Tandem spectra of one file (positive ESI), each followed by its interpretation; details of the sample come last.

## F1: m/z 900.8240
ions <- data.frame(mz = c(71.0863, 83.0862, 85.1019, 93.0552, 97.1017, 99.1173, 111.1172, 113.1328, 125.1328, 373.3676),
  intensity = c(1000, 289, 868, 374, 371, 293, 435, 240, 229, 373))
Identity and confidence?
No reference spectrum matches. No formula scored well. Fragments with one fitting formula: 125.1328 C9H17+, 113.1328 C8H17+, 111.1172 C8H15+, 99.1173 C7H15+, 97.1017 C7H13+, 93.0552 C3H9O3+, 85.1019 C6H13+, 83.0862 C6H11+, 71.0863 C5H11+. Retention time: 34.6 min.

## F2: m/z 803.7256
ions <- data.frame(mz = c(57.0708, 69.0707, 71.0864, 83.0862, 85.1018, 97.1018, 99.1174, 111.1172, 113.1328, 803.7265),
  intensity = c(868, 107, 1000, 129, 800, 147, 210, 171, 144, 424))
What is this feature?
Ion formula probably C48H100O6P+. Estimated probability 0.56. Retention time: 34.6 min.
Fragment ions: 57.0708 C4H9+; 69.0707 C5H9+; 71.0864 C5H11+; 83.0862 C6H11+; 85.1018 C6H13+; 97.1018 C7H13+; 99.1174 C7H15+; 111.1172 C8H15+; 113.1328 C8H17+; 803.7265 C48H100O6P+ (precursor)

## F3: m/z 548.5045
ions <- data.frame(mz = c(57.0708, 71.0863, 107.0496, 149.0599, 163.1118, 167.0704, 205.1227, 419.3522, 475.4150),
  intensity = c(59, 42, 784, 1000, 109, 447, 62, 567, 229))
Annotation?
Likely Irganox 1076, CCCCCCCCCCCCCCCCCCOC(=O)CCc1cc(C(C)(C)C)c(O)c(C(C)(C)C)c1 or a close isomer (C35H62O3, [M+NH4]+). Likely class: Fatty Acyls. Estimated probability 0.73. Retention time: 34.7 min.
Fragment ions: 57.0708 C4H9+; 71.0863 C5H11+; 107.0496 C7H7O+; 149.0599 C9H9O2+; 163.1118 C11H15O+; 167.0704 C9H11O3+; 205.1227 C13H17O2+
Candidates for C35H62O3 [M+NH4]+, with the chance of each: Irganox 1076, CCCCCCCCCCCCCCCCCCOC(=O)CCc1cc(C(C)(C)C)c(O)c(C(C)(C)C)c1, p=0.73; octadecyl 3-(2,3-ditert-butyl-4-hydroxyphenyl)propanoate, CCCCCCCCCCCCCCCCCCOC(=O)CCc1ccc(O)c(C(C)(C)C)c1C(C)(C)C, p=0.05; something else, p=0.22

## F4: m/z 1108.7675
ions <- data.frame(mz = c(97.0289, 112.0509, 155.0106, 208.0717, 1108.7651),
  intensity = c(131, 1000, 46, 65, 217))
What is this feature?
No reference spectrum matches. No formula scored well. Fragments with one fitting formula: 112.0509 C4H6N3O+, 97.0289 C5H5O2+. Retention time: 34.7 min.

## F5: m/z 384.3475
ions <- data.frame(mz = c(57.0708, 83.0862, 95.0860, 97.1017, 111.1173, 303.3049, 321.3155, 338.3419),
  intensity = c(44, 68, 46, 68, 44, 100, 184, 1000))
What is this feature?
The ion is C23H46NO3+. Retention time: 34.7 min.

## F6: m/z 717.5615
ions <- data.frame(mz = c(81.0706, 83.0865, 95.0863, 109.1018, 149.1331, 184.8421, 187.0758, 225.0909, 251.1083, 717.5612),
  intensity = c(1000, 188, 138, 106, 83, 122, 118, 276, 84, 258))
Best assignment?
Likely formula C51H72O2 ([M+H]+, ion C51H73O2+). Likely class: Prenol lipids. Estimated probability 0.82. Retention time: 34.7 min.
Fragment ions: 81.0706 C6H9+; 83.0865 C6H11+; 95.0863 C7H11+; 109.1018 C8H13+; 149.1331 C11H17+; 187.0758 C12H11O2+; 251.1083 C17H15O2+; 717.5612 C51H73O2+ (precursor)
Candidates for C51H72O2 [M+H]+, with the chance of each: MK-8, CC(C)=CCCC(C)=CCCC(C)=CCCC(C)=CCCC(C)=CCCC(C)=CCCC(C)=CCCC(C)=CCC1=C(C)C(=O)c2ccccc2C1=O, p=0.21; CCC(C)=CCCC(C)=CCCC(C)=CCCC(C)=CCCC(C)=CCCC(C)=CCCC(C)=CCCC(C)=CCC1=CC(=O)c2ccccc2C1=O, p=0.11; something else, p=0.68

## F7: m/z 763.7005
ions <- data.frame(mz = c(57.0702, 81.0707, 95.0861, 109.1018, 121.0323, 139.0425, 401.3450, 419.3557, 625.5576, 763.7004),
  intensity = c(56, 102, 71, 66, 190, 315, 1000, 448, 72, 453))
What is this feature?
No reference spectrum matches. No formula scored well. Fragments with one fitting formula: 109.1018 C8H13+, 95.0861 C7H11+, 81.0707 C6H9+, 57.0702 C4H9+. Retention time: 34.7 min.

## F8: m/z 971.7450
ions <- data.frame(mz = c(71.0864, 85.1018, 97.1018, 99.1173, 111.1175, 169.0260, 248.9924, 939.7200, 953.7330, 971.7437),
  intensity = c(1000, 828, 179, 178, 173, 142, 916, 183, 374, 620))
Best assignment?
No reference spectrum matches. No formula scored well. Neutral losses: CH4O to 939.7200. Fragments with one fitting formula: 111.1175 C8H15+, 99.1173 C7H15+, 97.1018 C7H13+, 85.1018 C6H13+, 71.0864 C5H11+. Retention time: 34.7 min.

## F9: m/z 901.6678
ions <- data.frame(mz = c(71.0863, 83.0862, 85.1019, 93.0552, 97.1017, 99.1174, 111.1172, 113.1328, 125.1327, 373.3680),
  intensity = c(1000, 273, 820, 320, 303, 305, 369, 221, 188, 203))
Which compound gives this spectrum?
Likely formula C47H98O11P2 ([M+H]+, ion C47H99O11P2+). Estimated probability 0.71. Retention time: 34.7 min.
Fragment ions: 71.0863 C5H11+; 83.0862 C6H11+; 85.1019 C6H13+; 93.0552 C3H9O3+; 97.1017 C7H13+; 99.1174 C7H15+; 111.1172 C8H15+; 113.1328 C8H17+; 125.1327 C9H17+
Candidates for C47H98O11P2 [M+H]+, with the chance of each: PGP-Me, COP(=O)(O)OCC(O)COP(=O)(O)OCC(COCCC(C)CCCC(C)CCCC(C)CCCC(C)C)OCCC(C)CCCC(C)CCCC(C)CCCC(C)C, p=0.19; something else, p=0.81

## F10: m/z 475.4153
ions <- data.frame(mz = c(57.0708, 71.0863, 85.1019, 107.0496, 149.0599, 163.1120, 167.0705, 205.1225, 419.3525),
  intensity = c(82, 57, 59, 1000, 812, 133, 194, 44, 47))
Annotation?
Likely octadecyl 3-(3-tert-butyl-4-hydroxyphenyl)propanoate, CCCCCCCCCCCCCCCCCCOC(=O)CCc1ccc(O)c(C(C)(C)C)c1 or a close isomer (C31H54O3, [M+H]+). Likely class: Fatty Acyls. Estimated probability 0.71. Retention time: 34.7 min.
Fragment ions: 57.0708 C4H9+; 71.0863 C5H11+; 85.1019 C6H13+; 107.0496 C7H7O+; 149.0599 C9H9O2+; 163.1120 C11H15O+; 167.0705 C9H11O3+; 205.1225 C13H17O2+
Candidates for C31H54O3 [M+H]+, with the chance of each: octadecyl 3-(3-tert-butyl-4-hydroxyphenyl)propanoate, CCCCCCCCCCCCCCCCCCOC(=O)CCc1ccc(O)c(C(C)(C)C)c1, p=0.71; tetradecyl 3-(3,5-ditert-butyl-4-hydroxyphenyl)propanoate, CCCCCCCCCCCCCCOC(=O)CCc1cc(C(C)(C)C)c(O)c(C(C)(C)C)c1, p=0.04; something else, p=0.25

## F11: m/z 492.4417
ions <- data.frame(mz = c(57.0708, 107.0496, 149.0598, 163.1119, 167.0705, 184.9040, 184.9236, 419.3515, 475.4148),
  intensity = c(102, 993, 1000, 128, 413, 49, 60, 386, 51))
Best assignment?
Tentatively octadecyl 3-(3-tert-butyl-4-hydroxyphenyl)propanoate, CCCCCCCCCCCCCCCCCCOC(=O)CCc1ccc(O)c(C(C)(C)C)c1 or a related isomer (C31H54O3, [M+NH4]+). Likely class: Fatty Acyls. Estimated probability 0.52. Retention time: 34.7 min.
Fragment ions: 57.0708 C4H9+; 107.0496 C7H7O+; 149.0598 C9H9O2+; 163.1119 C11H15O+; 167.0705 C9H11O3+
Candidates for C31H54O3 [M+NH4]+, with the chance of each: octadecyl 3-(3-tert-butyl-4-hydroxyphenyl)propanoate, CCCCCCCCCCCCCCCCCCOC(=O)CCc1ccc(O)c(C(C)(C)C)c1, p=0.41; tetradecyl 3-(3,5-ditert-butyl-4-hydroxyphenyl)propanoate, CCCCCCCCCCCCCCOC(=O)CCc1cc(C(C)(C)C)c(O)c(C(C)(C)C)c1, p=0.04; something else, p=0.55

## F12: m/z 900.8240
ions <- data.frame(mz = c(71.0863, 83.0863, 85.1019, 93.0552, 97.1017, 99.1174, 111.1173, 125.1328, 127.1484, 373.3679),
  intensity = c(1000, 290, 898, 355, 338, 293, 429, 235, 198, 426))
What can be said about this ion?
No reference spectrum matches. No formula scored well. Fragments with one fitting formula: 127.1484 C9H19+, 125.1328 C9H17+, 111.1173 C8H15+, 99.1174 C7H15+, 97.1017 C7H13+, 93.0552 C3H9O3+, 85.1019 C6H13+, 83.0863 C6H11+, 71.0863 C5H11+. Retention time: 34.8 min.

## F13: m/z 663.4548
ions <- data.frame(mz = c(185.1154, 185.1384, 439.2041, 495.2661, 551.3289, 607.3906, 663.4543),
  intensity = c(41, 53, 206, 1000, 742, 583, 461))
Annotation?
Ion formula probably C42H64O4P+. The call may need more than this one scan. Retention time: 34.8 min.

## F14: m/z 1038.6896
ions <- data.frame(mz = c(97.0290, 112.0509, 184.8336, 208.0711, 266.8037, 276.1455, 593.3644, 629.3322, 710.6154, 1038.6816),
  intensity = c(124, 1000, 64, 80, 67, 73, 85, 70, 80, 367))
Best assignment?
Tentatively CDP-2,3-bis-O-(phytanyl)-glycerol, CC(C)CCCC(C)CCCC(C)CCCC(C)CCOCC(COP(=O)(O)OP(=O)(O)OCC1OC(n2ccc(N)nc2=O)C(O)C1O)OCCC(C)CCCC(C)CCCC(C)CCCC(C)C or a related isomer (C52H101N3O13P2, [M+H]+). Estimated probability 0.51. Retention time: 34.8 min.
Fragment ions: 97.0290 C5H5O2+; 112.0509 C4H6N3O+; 276.1455 C12H22NO6+; 1038.6816 C52H102N3O13P2+ (precursor)
Candidates for C52H101N3O13P2 [M+H]+, with the chance of each: CDP-2,3-bis-O-(phytanyl)-glycerol, CC(C)CCCC(C)CCCC(C)CCCC(C)CCOCC(COP(=O)(O)OP(=O)(O)OCC1OC(n2ccc(N)nc2=O)C(O)C1O)OCCC(C)CCCC(C)CCCC(C)CCCC(C)C, p=0.34; something else, p=0.66

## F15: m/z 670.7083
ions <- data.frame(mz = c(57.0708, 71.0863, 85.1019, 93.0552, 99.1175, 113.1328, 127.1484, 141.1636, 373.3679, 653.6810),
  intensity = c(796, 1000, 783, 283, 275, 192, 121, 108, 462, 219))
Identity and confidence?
Tentatively Archaeol, CC(C)CCCC(C)CCCC(C)CCCC(C)CCOCC(CO)OCCC(C)CCCC(C)CCCC(C)CCCC(C)C or a related isomer (C43H88O3, [M+NH4]+). Likely class: Prenol lipids. Estimated probability 0.51. Retention time: 34.8 min.
Fragment ions: 57.0708 C4H9+; 71.0863 C5H11+; 85.1019 C6H13+; 93.0552 C3H9O3+; 99.1175 C7H15+; 113.1328 C8H17+; 127.1484 C9H19+; 141.1636 C10H21+
Candidates for C43H88O3 [M+NH4]+, with the chance of each: Archaeol, CC(C)CCCC(C)CCCC(C)CCCC(C)CCOCC(CO)OCCC(C)CCCC(C)CCCC(C)CCCC(C)C, p=0.38; something else, p=0.62

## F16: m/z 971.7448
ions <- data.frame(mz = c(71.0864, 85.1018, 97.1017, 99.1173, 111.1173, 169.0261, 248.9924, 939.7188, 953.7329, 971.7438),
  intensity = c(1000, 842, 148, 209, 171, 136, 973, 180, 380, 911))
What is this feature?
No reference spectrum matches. No formula scored well. Fragments with one fitting formula: 111.1173 C8H15+, 99.1173 C7H15+, 97.1017 C7H13+, 85.1018 C6H13+, 71.0864 C5H11+. Retention time: 34.8 min.

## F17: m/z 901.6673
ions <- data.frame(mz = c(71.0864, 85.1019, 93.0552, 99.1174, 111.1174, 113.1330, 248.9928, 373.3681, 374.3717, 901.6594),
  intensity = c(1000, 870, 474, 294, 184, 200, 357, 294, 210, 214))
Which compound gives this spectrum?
Tentatively PGP-Me, COP(=O)(O)OCC(O)COP(=O)(O)OCC(COCCC(C)CCCC(C)CCCC(C)CCCC(C)C)OCCC(C)CCCC(C)CCCC(C)CCCC(C)C or a related isomer (C47H98O11P2, [M+H]+). Estimated probability 0.51. Retention time: 34.8 min.
Fragment ions: 71.0864 C5H11+; 85.1019 C6H13+; 93.0552 C3H9O3+; 99.1174 C7H15+; 111.1174 C8H15+; 113.1330 C8H17+; 248.9928 C4H11O8P2+; 901.6594 C47H99O11P2+ (precursor)
Candidates for C47H98O11P2 [M+H]+, with the chance of each: PGP-Me, COP(=O)(O)OCC(O)COP(=O)(O)OCC(COCCC(C)CCCC(C)CCCC(C)CCCC(C)C)OCCC(C)CCCC(C)CCCC(C)CCCC(C)C, p=0.51; something else, p=0.49

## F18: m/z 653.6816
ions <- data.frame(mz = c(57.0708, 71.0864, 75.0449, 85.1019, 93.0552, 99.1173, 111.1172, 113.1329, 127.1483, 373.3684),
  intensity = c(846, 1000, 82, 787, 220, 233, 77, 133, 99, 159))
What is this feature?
Tentatively Archaeol, CC(C)CCCC(C)CCCC(C)CCCC(C)CCOCC(CO)OCCC(C)CCCC(C)CCCC(C)CCCC(C)C or a related isomer (C43H88O3, [M+H]+). Likely class: Prenol lipids. Estimated probability 0.52. Retention time: 34.8 min.
Fragment ions: 57.0708 C4H9+; 71.0864 C5H11+; 75.0449 C3H7O2+; 85.1019 C6H13+; 93.0552 C3H9O3+; 99.1173 C7H15+; 111.1172 C8H15+; 113.1329 C8H17+; 127.1483 C9H19+; 373.3684 C23H49O3+
Candidates for C43H88O3 [M+H]+, with the chance of each: Archaeol, CC(C)CCCC(C)CCCC(C)CCCC(C)CCOCC(CO)OCCC(C)CCCC(C)CCCC(C)CCCC(C)C, p=0.38; 1,3-bis(3,7,11,15-tetramethylhexadecoxy)propan-2-ol, CC(C)CCCC(C)CCCC(C)CCCC(C)CCOCC(O)COCCC(C)CCCC(C)CCCC(C)CCCC(C)C, p=0.07; something else, p=0.55

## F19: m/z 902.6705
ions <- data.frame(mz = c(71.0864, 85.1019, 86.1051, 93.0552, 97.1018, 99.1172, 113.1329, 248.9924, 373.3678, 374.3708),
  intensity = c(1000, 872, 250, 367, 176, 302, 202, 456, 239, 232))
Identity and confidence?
Likely formula C47H98O11P2 ([M+H]+, ion C47H99O11P2+). What was isolated is the M+1 isotope of that ion. Estimated probability 0.74. Retention time: 34.8 min.

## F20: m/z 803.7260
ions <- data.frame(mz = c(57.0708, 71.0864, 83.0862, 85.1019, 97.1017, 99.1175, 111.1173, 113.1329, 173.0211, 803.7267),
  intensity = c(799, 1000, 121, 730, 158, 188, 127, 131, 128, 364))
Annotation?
Ion formula probably C48H100O6P+. Estimated probability 0.56. Retention time: 34.9 min.
Fragment ions: 57.0708 C4H9+; 71.0864 C5H11+; 83.0862 C6H11+; 85.1019 C6H13+; 97.1017 C7H13+; 99.1175 C7H15+; 111.1173 C8H15+; 113.1329 C8H17+; 173.0211 C3H10O6P+; 803.7267 C48H100O6P+ (precursor)

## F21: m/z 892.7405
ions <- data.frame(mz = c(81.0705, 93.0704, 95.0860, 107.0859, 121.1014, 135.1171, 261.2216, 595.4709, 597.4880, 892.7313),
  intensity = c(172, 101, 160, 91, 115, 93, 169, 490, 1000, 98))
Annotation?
The ion is C57H98NO6+. Retention time: 34.9 min.

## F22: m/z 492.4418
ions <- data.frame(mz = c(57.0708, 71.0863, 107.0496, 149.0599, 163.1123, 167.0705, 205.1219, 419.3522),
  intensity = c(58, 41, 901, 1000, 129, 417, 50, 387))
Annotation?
Tentatively octadecyl 3-(3-tert-butyl-4-hydroxyphenyl)propanoate, CCCCCCCCCCCCCCCCCCOC(=O)CCc1ccc(O)c(C(C)(C)C)c1 or a related isomer (C31H54O3, [M+NH4]+). Likely class: Fatty Acyls. Estimated probability 0.52. Retention time: 34.9 min.
Fragment ions: 57.0708 C4H9+; 71.0863 C5H11+; 107.0496 C7H7O+; 149.0599 C9H9O2+; 163.1123 C11H15O+; 167.0705 C9H11O3+
Candidates for C31H54O3 [M+NH4]+, with the chance of each: octadecyl 3-(3-tert-butyl-4-hydroxyphenyl)propanoate, CCCCCCCCCCCCCCCCCCOC(=O)CCc1ccc(O)c(C(C)(C)C)c1, p=0.41; tetradecyl 3-(3,5-ditert-butyl-4-hydroxyphenyl)propanoate, CCCCCCCCCCCCCCOC(=O)CCc1cc(C(C)(C)C)c(O)c(C(C)(C)C)c1, p=0.04; something else, p=0.55

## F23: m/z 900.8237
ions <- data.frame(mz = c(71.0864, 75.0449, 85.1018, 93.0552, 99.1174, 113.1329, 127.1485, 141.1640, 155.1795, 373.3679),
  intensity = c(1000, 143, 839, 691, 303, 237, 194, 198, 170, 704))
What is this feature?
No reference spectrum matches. No formula scored well. Fragments with one fitting formula: 141.1640 C10H21+, 127.1485 C9H19+, 113.1329 C8H17+, 99.1174 C7H15+, 93.0552 C3H9O3+, 85.1018 C6H13+, 75.0449 C3H7O2+, 71.0864 C5H11+. Retention time: 34.9 min.

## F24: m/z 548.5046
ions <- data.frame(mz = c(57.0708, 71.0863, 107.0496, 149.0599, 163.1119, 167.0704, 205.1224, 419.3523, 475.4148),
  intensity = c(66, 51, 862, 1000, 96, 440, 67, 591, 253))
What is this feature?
Likely Irganox 1076, CCCCCCCCCCCCCCCCCCOC(=O)CCc1cc(C(C)(C)C)c(O)c(C(C)(C)C)c1 or a close isomer (C35H62O3, [M+NH4]+). Estimated probability 0.73. Retention time: 34.9 min.
Fragment ions: 57.0708 C4H9+; 71.0863 C5H11+; 107.0496 C7H7O+; 149.0599 C9H9O2+; 163.1119 C11H15O+; 167.0704 C9H11O3+; 205.1224 C13H17O2+
Candidates for C35H62O3 [M+NH4]+, with the chance of each: Irganox 1076, CCCCCCCCCCCCCCCCCCOC(=O)CCc1cc(C(C)(C)C)c(O)c(C(C)(C)C)c1, p=0.73; octadecyl 3-(2,3-ditert-butyl-4-hydroxyphenyl)propanoate, CCCCCCCCCCCCCCCCCCOC(=O)CCc1ccc(O)c(C(C)(C)C)c1C(C)(C)C, p=0.05; something else, p=0.22

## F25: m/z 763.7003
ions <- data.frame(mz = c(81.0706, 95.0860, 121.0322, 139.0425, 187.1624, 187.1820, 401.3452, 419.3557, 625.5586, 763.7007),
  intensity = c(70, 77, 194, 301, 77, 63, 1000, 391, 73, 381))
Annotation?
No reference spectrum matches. No formula scored well. Fragments with one fitting formula: 95.0860 C7H11+, 81.0706 C6H9+. Retention time: 34.9 min.

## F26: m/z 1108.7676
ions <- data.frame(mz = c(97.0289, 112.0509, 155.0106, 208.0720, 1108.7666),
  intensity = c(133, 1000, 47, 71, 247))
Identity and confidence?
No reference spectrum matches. No formula scored well. Fragments with one fitting formula: 112.0509 C4H6N3O+, 97.0289 C5H5O2+. Retention time: 34.9 min.

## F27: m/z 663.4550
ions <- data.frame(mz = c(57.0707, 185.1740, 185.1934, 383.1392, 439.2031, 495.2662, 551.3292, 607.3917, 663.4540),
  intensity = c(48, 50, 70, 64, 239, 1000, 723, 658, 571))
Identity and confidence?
[M+H]+ of C42H63O4P, probably Tris(2,4-di-tert-butylphenyl)phosphate, CC(C)(C)c1ccc(OP(=O)(Oc2ccc(C(C)(C)C)cc2C(C)(C)C)Oc2ccc(C(C)(C)C)cc2C(C)(C)C)c(C(C)(C)C)c1. Retention time: 34.9 min.

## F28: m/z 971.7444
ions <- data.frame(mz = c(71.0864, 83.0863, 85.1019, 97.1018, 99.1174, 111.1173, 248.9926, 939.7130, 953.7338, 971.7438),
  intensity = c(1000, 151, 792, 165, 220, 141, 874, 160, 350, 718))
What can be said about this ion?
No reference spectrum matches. No formula scored well. Fragments with one fitting formula: 111.1173 C8H15+, 99.1174 C7H15+, 97.1018 C7H13+, 85.1019 C6H13+, 83.0863 C6H11+, 71.0864 C5H11+. Retention time: 34.9 min.

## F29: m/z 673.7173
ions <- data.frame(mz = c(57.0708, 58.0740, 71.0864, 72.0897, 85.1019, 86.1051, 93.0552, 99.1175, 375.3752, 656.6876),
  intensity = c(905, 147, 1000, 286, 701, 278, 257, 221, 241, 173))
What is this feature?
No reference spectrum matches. No formula scored well. Fragments with one fitting formula: 99.1175 C7H15+, 93.0552 C3H9O3+, 85.1019 C6H13+. Retention time: 34.9 min.

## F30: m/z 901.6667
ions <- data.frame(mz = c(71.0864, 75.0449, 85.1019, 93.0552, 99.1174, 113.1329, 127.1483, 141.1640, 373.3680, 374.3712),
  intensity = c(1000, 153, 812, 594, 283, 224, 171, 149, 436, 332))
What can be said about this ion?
Likely formula C47H98O11P2 ([M+H]+, ion C47H99O11P2+). Estimated probability 0.70. Retention time: 35.0 min.
Fragment ions: 71.0864 C5H11+; 75.0449 C3H7O2+; 85.1019 C6H13+; 93.0552 C3H9O3+; 99.1174 C7H15+; 113.1329 C8H17+; 127.1483 C9H19+; 141.1640 C10H21+
Candidates for C47H98O11P2 [M+H]+, with the chance of each: PGP-Me, COP(=O)(O)OCC(O)COP(=O)(O)OCC(COCCC(C)CCCC(C)CCCC(C)CCCC(C)C)OCCC(C)CCCC(C)CCCC(C)CCCC(C)C, p=0.19; something else, p=0.81

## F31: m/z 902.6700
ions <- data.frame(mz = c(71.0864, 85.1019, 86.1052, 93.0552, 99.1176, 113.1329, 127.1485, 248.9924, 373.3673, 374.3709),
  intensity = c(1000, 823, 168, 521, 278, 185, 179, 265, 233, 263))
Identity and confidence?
Ion formula probably C47H99O11P2+. What was isolated is the M+1 isotope of that ion. Estimated probability 0.69. Retention time: 35.0 min.

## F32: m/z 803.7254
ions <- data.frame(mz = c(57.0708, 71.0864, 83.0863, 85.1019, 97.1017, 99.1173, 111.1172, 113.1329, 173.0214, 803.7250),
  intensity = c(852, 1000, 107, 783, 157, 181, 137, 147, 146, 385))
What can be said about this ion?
Ion formula probably C48H100O6P+. Estimated probability 0.56. Retention time: 35.0 min.
Fragment ions: 57.0708 C4H9+; 71.0864 C5H11+; 83.0863 C6H11+; 85.1019 C6H13+; 97.1017 C7H13+; 99.1173 C7H15+; 111.1172 C8H15+; 113.1329 C8H17+; 173.0214 C3H10O6P+; 803.7250 C48H100O6P+ (precursor)

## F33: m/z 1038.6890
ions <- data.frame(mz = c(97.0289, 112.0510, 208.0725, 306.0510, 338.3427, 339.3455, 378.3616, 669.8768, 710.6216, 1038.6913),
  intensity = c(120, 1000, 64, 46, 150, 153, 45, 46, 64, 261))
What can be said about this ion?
Likely formula C52H101N3O13P2 ([M+H]+, ion C52H102N3O13P2+). This scan alone may not settle the call. Estimated probability 0.78. Retention time: 35.0 min.
Fragment ions: 97.0289 C5H5O2+; 112.0510 C4H6N3O+; 208.0725 C9H10N3O3+; 338.3427 C22H44NO+; 1038.6913 C52H102N3O13P2+ (precursor)
Candidates for C52H101N3O13P2 [M+H]+, with the chance of each: CDP-2,3-bis-O-(phytanyl)-glycerol, CC(C)CCCC(C)CCCC(C)CCCC(C)CCOCC(COP(=O)(O)OP(=O)(O)OCC1OC(n2ccc(N)nc2=O)C(O)C1O)OCCC(C)CCCC(C)CCCC(C)CCCC(C)C, p=0.35; something else, p=0.65

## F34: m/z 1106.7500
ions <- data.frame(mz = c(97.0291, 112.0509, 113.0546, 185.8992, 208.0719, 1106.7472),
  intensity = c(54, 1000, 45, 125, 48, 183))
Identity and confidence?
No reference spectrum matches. No formula scored well. Fragments with one fitting formula: 112.0509 C4H6N3O+, 97.0291 C5H5O2+. Retention time: 35.0 min.

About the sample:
Organism: Halapricum desulfurican
MS platform: Q Exactive
Run details: strain: HSR12-1; material: archaeal cells, intact polar lipids
Dataset: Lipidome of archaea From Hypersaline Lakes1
